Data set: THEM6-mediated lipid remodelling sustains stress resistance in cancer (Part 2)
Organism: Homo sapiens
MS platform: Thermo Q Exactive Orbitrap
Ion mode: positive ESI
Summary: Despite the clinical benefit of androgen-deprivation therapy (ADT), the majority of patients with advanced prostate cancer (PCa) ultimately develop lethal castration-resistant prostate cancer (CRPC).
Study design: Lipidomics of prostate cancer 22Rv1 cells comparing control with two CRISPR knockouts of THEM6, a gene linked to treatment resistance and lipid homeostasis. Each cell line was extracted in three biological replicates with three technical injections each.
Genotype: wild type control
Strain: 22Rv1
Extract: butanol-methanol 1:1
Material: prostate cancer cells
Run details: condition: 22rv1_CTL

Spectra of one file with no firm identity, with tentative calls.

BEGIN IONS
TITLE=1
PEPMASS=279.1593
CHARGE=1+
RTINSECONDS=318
180.9039 41
167.0337 36
149.0235 999 C8H5O3+
57.0704 55 C4H9+
END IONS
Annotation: [M+H]+ of C16H22O4; best candidate, uncertain: MEHP, CCCCC(CC)COC(=O)c1ccccc1C(=O)O. Class: Benzene and substituted derivatives. Estimated probability 0.66.
Possible structures for C16H22O4 [M+H]+ (probability): 0.66 MEHP, CCCCC(CC)COC(=O)c1ccccc1C(=O)O; 0.04 Octyl hydrogen phthalate, CCCCCCCCOC(=O)c1ccccc1C(=O)O; 0.30 none of these

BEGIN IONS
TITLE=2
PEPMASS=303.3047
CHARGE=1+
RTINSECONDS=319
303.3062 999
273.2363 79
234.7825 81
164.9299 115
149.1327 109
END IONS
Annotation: The ion is C22H39+. This ion alone may not settle the call.

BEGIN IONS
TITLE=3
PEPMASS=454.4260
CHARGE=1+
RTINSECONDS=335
436.4153 651 C28H54NO2+ (loss of H2O)
270.3155 158 C18H40N+
268.2997 82 C18H38N+
184.1334 999 C10H18NO2+
166.1228 653 C10H16NO+
138.1279 106 C9H16N+
85.1014 74 C6H13+
71.0858 117 C5H11+
57.0703 60 C4H9+
END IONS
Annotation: Tentatively 10-(octadecylamino)-10-oxodecanoic acid, CCCCCCCCCCCCCCCCCCNC(=O)CCCCCCCCC(=O)O or a related isomer (C28H55NO3, [M+H]+). Class: Fatty Acyls. Estimated probability 0.70.
Possible structures for C28H55NO3 [M+H]+ (probability): 0.70 10-(octadecylamino)-10-oxodecanoic acid, CCCCCCCCCCCCCCCCCCNC(=O)CCCCCCCCC(=O)O; 0.30 none of these

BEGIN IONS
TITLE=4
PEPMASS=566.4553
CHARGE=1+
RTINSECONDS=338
566.4543 433 precursor
543.8163 33
388.8446 35
184.0732 54 C5H15NO4P+
104.1071 999 C5H14NO+
END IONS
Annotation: Tentatively the lipid LPC O-22:0 (C30H64NO6P, [M+H]+). Estimated probability 0.68.

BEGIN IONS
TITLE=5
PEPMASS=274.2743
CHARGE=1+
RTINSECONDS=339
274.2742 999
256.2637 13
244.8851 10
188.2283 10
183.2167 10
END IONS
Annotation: The ion is C16H36NO2+.

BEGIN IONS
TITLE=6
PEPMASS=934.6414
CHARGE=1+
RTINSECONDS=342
899.6025 60 C56H83O9+ (loss of H2O + NH3)
731.4099 291
693.3594 70
675.3530 360
639.4180 55
637.3009 312 C36H45O10+
627.5032 62
619.2864 269
583.3624 195 C35H51O7+
581.2380 399 C32H37O10+
563.2250 327
527.3024 999 C31H43O7+
525.9760 49
499.2859 52 C33H39O4+
471.2364 743 C27H35O7+
468.0577 56
415.1755 953 C23H27O7+
219.1749 52 C15H23O+
187.2141 44
135.8608 49
73.9884 40
END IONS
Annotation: [M+NH4]+ of C56H84O10; best candidate, uncertain: CC(C)(C)c1cc(CCC(=O)OCC(CO)(COC(=O)CCc2cc(C(C)(C)C)c(O)c(C(C)(C)C)c2)COC(=O)CCc2cc(C(C)(C)C)c(O)c(C(C)(C)C)c2)cc(C(C)(C)C)c1O. Estimated probability 0.69.
Possible structures for C56H84O10 [M+NH4]+ (probability): 0.69 CC(C)(C)c1cc(CCC(=O)OCC(CO)(COC(=O)CCc2cc(C(C)(C)C)c(O)c(C(C)(C)C)c2)COC(=O)CCc2cc(C(C)(C)C)c(O)c(C(C)(C)C)c2)cc(C(C)(C)C)c1O; 0.31 none of these

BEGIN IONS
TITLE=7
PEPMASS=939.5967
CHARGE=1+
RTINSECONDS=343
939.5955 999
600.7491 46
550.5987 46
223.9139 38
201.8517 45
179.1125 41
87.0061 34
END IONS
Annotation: Best ion formula, uncertain: C56H84NaO10+. This ion alone may not settle the call.

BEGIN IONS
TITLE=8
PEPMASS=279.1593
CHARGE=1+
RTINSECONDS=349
167.0341 31
149.0235 999 C8H5O3+
57.0703 57 C4H9+
END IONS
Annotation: [M+H]+ of C16H22O4; best candidate, uncertain: MEHP, CCCCC(CC)COC(=O)c1ccccc1C(=O)O. Class: Benzene and substituted derivatives. Estimated probability 0.65.
Possible structures for C16H22O4 [M+H]+ (probability): 0.65 MEHP, CCCCC(CC)COC(=O)c1ccccc1C(=O)O; 0.04 Octyl hydrogen phthalate, CCCCCCCCOC(=O)c1ccccc1C(=O)O; 0.31 none of these
